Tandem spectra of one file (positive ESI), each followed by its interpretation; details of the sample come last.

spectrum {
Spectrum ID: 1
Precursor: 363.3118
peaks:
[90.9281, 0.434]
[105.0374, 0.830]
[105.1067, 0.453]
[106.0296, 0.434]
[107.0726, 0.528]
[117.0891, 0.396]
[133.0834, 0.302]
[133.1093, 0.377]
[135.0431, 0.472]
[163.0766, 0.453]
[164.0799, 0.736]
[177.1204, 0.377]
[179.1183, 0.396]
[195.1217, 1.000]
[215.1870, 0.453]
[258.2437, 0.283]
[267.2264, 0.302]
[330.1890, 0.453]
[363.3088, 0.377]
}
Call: Ion formula probably C20H43O5+. A better scan would help confirm this. Much of the strong signal is not assigned to this ion. Observed at 6.3 min.

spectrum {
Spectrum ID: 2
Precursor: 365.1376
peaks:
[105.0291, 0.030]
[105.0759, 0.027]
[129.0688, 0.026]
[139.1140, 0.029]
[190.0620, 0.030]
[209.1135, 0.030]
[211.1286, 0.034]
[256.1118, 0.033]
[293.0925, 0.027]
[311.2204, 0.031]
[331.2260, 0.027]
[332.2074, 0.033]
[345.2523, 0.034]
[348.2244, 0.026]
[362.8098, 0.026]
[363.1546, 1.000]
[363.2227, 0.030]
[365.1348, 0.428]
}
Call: Ion formula probably C20H22NaO5+. Another ion of the same compound would help confirm this. Much of the strong signal is not assigned to this ion. Observed at 5.6 min.

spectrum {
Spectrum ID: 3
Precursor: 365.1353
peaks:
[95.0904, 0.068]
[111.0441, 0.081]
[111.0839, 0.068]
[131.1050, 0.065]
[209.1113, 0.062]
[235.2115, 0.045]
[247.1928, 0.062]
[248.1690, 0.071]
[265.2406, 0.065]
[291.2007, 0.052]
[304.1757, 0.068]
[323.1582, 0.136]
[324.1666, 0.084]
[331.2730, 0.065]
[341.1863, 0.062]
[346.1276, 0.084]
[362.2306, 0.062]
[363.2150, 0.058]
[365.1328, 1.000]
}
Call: The ion is C20H22NaO5+. Another ion of the same compound would help confirm this. Observed at 5.4 min.

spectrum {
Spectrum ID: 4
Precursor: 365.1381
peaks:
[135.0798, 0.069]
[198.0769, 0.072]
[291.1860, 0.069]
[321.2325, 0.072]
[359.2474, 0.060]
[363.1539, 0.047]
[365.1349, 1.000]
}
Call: The ion is C20H22NaO5+. Another ion of the same compound would help confirm this. Observed at 5.7 min.

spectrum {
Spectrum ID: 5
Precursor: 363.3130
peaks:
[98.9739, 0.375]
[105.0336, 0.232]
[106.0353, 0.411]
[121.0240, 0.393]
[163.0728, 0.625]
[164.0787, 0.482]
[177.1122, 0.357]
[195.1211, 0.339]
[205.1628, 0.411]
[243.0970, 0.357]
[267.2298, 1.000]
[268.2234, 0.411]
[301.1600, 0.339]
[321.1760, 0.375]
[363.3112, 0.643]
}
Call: Ion formula probably C20H43O5+. A better scan would help confirm this. Much of the strong signal is not assigned to this ion. Observed at 6.4 min.

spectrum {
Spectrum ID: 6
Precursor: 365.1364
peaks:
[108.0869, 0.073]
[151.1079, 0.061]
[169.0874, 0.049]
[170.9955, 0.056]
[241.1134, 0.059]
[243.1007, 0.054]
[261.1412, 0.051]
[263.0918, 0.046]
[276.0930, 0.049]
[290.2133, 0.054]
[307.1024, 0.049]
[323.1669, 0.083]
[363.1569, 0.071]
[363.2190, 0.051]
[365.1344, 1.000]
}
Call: Ion formula probably C20H22NaO5+. Another ion of the same compound would help confirm this. Observed at 5.7 min.

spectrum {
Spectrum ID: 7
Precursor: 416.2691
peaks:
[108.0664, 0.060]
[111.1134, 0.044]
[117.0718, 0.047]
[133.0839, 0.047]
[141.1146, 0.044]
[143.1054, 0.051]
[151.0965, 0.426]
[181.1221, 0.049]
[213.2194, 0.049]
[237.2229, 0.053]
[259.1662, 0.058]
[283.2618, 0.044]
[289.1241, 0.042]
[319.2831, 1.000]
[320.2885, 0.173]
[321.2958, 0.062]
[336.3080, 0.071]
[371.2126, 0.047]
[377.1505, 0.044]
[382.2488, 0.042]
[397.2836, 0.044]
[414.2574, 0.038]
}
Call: [M+NH4]+ of C18H38O7S; probably 2-[2-(2-dodecoxyethoxy)ethoxy]ethyl hydrogen sulfate, CCCCCCCCCCCCOCCOCCOCCOS(=O)(=O)O or a near isomer. Estimated probability 0.73. Observed at 6.3 min.
Possible structures for C18H38O7S [M+NH4]+ (probability): 0.73 2-[2-(2-dodecoxyethoxy)ethoxy]ethyl hydrogen sulfate, CCCCCCCCCCCCOCCOCCOCCOS(=O)(=O)O; 0.27 something else
Peaks: 117.0718 C6H13S+; 133.0839 C6H13O3+; 143.1054 C8H15O2+; 151.0965 C6H15O4+; 181.1221 C11H17O2+; 213.2194 C14H29O+; 319.2831 C18H39O4+ loss of H3NO3S

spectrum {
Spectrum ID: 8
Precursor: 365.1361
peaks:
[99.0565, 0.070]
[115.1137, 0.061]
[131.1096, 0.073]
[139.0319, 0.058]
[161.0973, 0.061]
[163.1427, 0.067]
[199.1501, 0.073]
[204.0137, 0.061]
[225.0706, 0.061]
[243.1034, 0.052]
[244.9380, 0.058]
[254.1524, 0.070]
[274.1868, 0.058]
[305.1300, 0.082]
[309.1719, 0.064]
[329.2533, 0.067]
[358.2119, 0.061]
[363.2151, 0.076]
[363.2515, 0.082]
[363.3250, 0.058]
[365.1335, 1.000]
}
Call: The ion is C20H22NaO5+. Another ion of the same compound would help confirm this. Observed at 5.9 min.

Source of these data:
Species: Homo sapiens
Mass spectrometer: maXis
Preparation in this study: Skin swab extracts analysed by LC-MS/MS on a Bruker maXis qTOF; reference samples (standards, microbial cultures) run in the same way.
Material: skin swab
Title: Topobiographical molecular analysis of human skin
